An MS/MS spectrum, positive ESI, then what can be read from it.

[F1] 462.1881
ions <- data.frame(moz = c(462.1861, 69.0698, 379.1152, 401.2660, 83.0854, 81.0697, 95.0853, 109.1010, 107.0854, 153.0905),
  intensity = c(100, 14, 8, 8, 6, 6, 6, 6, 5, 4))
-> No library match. No formula scored well. By mass alone: 109.1010 C8H13+, 107.0854 C8H11+, 95.0853 C7H11+, 83.0854 C6H11+, 81.0697 C6H9+, 69.0698 C5H9+. RT 7.2 min.

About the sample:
Sample origin: Alternaria
Mass spectrometer: Q Exactive
Method: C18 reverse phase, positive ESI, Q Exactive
Extract: ethyl acetate
Time: 3 weeks
Material: fungal culture extract
Data set: Chemical and Genetic Fungal Diversity
MassIVE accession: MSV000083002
